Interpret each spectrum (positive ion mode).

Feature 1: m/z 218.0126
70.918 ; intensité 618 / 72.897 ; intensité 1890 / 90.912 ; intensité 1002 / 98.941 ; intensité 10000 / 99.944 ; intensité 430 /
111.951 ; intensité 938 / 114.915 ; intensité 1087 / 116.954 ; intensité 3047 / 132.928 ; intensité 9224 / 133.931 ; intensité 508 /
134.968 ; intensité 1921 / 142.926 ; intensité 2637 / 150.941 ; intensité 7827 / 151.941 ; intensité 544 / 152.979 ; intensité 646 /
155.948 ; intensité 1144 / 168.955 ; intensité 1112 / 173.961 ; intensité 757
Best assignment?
Likely inorganic or metal-containing ion. Confidence 0.80. Observed at 2.1 min.

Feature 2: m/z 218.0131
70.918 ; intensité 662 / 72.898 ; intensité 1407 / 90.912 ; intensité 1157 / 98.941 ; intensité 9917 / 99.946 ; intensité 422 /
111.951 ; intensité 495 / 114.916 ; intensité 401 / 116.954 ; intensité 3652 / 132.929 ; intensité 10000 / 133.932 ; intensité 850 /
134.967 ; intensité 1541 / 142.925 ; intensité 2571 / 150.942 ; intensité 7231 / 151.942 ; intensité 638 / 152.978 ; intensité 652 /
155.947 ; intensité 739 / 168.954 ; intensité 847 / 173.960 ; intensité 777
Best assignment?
Likely inorganic or metal-containing ion. Confidence 0.80. Observed at 2.1 min.

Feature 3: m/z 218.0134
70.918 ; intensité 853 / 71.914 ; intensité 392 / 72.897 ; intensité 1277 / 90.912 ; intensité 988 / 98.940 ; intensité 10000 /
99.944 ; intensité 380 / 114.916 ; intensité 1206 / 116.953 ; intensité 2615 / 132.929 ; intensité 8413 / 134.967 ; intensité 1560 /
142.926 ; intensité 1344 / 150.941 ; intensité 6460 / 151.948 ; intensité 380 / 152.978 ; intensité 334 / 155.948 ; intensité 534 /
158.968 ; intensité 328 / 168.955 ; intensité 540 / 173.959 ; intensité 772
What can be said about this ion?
Likely inorganic or metal-containing ion. Confidence 0.80. Observed at 2.1 min.

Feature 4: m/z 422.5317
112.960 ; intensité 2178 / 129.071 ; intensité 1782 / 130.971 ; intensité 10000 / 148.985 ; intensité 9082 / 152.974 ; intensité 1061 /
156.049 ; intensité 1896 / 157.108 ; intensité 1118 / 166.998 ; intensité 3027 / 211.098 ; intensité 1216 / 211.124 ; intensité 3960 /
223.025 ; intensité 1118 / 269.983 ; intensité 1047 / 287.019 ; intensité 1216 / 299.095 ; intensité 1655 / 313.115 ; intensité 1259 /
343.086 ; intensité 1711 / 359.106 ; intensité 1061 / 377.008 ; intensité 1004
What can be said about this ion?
Likely inorganic or metal-containing ion. Confidence 0.80. Observed at 2.4 min.

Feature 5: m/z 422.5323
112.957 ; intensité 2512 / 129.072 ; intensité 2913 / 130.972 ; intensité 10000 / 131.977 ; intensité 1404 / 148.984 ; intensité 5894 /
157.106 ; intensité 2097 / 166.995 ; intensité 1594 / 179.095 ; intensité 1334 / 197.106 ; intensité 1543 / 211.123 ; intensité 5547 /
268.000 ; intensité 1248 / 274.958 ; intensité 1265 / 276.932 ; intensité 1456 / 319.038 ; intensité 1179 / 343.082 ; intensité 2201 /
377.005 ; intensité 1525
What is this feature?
Likely inorganic or metal-containing ion. Confidence 0.80. Observed at 2.4 min.

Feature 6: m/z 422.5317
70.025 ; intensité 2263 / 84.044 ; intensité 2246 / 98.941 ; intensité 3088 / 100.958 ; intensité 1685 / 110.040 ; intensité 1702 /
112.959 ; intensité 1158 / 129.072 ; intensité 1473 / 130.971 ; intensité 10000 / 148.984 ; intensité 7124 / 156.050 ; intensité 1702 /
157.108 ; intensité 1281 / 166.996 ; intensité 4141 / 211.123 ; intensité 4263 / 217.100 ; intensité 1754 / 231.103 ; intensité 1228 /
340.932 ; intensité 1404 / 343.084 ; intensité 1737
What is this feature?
Likely inorganic or metal-containing ion. Confidence 0.80. Observed at 2.4 min.

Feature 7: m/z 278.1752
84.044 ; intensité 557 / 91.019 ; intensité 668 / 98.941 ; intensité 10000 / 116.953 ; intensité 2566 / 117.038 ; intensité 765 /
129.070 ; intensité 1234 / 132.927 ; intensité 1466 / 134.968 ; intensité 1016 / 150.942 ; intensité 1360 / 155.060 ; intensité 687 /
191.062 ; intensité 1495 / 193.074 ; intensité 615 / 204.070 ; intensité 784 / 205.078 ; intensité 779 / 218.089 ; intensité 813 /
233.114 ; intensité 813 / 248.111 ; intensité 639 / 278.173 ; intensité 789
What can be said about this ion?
No confident formula. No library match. Observed at 2.4 min.

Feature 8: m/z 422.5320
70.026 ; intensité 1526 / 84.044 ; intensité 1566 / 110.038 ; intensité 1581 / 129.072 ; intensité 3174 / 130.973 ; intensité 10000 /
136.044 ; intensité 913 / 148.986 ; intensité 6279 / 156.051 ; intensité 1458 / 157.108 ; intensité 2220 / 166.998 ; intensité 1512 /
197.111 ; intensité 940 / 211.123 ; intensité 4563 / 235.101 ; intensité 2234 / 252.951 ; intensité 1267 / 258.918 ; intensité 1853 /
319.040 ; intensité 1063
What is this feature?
Likely inorganic or metal-containing ion. Confidence 0.80. Observed at 2.4 min.

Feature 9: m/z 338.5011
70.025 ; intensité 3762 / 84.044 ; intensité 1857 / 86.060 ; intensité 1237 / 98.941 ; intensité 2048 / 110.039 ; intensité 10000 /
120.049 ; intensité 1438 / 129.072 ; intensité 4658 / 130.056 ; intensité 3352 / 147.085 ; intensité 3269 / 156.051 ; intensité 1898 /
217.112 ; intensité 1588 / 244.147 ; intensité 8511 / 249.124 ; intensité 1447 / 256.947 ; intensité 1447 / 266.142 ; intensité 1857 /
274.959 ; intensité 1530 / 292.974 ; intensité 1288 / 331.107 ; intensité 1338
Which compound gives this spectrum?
No confident formula. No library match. Observed at 2.5 min.

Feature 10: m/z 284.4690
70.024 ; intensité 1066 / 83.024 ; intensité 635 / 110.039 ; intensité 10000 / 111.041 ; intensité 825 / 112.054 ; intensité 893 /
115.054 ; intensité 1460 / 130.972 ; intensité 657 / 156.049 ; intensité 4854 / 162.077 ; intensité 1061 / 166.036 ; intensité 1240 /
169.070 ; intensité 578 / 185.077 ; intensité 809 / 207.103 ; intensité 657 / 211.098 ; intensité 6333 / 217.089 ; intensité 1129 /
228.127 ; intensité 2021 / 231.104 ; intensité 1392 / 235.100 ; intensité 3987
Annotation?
No confident formula. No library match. Observed at 2.5 min.

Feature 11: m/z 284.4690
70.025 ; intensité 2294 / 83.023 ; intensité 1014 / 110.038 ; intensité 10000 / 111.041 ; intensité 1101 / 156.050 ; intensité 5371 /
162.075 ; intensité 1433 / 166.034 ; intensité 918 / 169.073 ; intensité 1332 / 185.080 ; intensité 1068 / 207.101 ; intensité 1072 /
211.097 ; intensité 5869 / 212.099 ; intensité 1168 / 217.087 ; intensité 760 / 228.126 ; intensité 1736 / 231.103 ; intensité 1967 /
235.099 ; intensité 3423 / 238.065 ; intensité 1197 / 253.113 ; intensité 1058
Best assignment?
No confident formula. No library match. Observed at 2.5 min.

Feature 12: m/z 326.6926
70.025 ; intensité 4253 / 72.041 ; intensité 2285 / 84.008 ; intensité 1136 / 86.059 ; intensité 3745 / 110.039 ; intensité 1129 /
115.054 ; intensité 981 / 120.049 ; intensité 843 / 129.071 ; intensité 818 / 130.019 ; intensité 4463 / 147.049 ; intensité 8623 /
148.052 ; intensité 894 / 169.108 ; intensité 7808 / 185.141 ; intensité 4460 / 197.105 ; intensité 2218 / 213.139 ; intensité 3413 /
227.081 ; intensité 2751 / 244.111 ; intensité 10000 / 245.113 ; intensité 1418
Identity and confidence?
No confident formula. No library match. Observed at 2.8 min.

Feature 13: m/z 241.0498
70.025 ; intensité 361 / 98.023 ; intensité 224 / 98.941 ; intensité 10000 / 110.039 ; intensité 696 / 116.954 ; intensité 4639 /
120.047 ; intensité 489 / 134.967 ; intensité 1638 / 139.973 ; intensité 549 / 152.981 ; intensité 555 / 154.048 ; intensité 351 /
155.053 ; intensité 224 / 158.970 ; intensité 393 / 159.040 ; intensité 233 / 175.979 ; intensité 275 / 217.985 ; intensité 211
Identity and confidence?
Likely inorganic or metal-containing ion. Confidence 0.80. Observed at 3.0 min.

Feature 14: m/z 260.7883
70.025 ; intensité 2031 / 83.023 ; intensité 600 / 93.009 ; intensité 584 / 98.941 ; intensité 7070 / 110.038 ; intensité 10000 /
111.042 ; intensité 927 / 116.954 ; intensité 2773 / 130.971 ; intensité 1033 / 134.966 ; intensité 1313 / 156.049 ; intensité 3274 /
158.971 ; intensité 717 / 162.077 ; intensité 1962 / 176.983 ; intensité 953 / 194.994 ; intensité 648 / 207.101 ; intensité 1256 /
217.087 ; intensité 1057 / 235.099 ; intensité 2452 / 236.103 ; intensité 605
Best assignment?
No confident formula. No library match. Observed at 3.0 min.

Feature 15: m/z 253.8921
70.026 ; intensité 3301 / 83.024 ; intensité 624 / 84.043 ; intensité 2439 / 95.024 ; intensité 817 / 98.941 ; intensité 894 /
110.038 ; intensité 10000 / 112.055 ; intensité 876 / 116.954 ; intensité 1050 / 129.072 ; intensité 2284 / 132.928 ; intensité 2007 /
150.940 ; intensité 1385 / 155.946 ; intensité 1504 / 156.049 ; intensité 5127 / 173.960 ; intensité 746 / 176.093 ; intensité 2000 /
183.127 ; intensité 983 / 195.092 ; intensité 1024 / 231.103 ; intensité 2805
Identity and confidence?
No confident formula. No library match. Observed at 3.0 min.

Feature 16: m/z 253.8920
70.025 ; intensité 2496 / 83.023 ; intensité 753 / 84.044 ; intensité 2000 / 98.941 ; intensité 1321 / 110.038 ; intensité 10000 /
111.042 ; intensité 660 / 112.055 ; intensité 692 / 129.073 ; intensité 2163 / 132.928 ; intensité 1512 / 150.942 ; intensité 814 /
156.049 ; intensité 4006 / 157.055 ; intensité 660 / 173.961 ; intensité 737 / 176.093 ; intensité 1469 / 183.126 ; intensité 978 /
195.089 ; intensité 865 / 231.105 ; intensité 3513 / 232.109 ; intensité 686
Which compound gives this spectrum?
No confident formula. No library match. Observed at 3.1 min.

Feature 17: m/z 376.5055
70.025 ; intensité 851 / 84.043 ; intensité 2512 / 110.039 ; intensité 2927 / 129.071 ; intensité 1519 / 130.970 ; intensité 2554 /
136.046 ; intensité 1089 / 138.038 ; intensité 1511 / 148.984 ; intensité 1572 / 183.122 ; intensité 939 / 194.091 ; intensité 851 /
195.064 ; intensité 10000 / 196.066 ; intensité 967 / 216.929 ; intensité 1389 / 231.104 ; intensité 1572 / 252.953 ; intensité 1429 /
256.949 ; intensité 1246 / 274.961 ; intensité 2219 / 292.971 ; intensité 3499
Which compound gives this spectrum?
No confident formula. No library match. Observed at 3.2 min.

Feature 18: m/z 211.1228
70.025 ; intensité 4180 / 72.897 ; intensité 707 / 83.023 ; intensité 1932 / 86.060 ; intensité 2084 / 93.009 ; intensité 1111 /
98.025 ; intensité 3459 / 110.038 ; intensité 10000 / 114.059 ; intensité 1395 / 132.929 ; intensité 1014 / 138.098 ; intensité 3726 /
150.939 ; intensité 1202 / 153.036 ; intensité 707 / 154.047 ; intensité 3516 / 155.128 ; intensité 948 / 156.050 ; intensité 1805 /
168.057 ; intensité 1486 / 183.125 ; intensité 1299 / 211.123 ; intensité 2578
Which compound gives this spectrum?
No confident formula. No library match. Observed at 3.3 min.

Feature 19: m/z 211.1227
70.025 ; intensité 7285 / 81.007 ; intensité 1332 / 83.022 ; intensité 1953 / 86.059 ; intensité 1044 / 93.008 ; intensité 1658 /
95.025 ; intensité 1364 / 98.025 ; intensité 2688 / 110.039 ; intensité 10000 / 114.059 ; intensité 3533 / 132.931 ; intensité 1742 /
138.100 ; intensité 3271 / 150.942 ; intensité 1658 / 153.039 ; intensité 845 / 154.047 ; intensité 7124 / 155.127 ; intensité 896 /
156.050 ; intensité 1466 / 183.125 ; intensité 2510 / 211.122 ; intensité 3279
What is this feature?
No confident formula. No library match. Observed at 3.4 min.

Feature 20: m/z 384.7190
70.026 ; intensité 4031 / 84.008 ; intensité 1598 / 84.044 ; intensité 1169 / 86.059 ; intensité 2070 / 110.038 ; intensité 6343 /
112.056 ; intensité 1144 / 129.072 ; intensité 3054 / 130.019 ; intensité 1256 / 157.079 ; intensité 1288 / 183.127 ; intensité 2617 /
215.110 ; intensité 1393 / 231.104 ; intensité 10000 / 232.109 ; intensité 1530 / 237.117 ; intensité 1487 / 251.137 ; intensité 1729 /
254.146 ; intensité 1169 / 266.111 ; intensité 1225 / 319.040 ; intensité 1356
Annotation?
No confident formula. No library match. Observed at 3.4 min.

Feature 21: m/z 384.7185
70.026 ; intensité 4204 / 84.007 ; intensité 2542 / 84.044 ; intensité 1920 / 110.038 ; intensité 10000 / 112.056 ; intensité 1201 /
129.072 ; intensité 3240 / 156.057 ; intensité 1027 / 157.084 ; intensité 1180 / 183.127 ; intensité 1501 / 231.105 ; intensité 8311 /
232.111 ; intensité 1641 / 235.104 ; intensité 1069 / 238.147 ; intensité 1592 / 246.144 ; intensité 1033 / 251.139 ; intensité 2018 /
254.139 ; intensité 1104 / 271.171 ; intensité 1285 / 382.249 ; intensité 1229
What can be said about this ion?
No confident formula. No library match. Observed at 3.5 min.

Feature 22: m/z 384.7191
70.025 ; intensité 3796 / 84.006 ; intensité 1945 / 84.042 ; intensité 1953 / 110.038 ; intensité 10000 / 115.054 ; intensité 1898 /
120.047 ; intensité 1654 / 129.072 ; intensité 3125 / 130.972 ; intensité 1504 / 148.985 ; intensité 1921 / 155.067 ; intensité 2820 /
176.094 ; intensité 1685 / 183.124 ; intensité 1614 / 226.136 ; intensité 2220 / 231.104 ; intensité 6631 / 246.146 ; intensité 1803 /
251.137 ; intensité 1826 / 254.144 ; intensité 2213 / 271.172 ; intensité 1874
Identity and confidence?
No confident formula. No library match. Observed at 3.5 min.

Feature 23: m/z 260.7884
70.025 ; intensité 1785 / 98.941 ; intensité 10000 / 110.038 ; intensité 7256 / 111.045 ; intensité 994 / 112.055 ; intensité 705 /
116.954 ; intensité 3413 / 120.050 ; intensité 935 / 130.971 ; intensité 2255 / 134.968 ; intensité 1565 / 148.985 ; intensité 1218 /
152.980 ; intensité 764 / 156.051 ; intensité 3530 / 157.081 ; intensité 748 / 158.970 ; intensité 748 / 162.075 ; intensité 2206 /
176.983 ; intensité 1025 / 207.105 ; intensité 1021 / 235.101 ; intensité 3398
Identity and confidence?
No confident formula. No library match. Observed at 3.6 min.

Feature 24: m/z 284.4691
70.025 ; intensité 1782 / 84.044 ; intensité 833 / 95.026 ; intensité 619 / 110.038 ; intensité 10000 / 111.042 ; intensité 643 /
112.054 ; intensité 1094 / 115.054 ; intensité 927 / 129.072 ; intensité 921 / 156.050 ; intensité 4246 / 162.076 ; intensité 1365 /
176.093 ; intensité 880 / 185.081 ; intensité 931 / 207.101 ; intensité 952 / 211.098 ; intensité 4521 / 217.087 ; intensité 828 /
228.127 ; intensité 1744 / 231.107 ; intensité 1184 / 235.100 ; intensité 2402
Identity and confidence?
No confident formula. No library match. Observed at 3.6 min.

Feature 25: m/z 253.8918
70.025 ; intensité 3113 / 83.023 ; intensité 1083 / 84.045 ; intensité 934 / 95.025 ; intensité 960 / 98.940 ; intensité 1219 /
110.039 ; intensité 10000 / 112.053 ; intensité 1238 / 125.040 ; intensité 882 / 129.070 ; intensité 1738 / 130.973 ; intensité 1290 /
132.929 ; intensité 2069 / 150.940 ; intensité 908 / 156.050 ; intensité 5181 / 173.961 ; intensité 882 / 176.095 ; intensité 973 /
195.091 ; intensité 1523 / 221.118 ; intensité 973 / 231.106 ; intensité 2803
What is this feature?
No confident formula. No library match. Observed at 3.6 min.

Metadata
Acquired on: impact HD
Study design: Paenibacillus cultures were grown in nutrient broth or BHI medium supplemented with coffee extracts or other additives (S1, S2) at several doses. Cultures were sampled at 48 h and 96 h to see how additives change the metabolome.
Sample metadata: run type: pooled QC
Data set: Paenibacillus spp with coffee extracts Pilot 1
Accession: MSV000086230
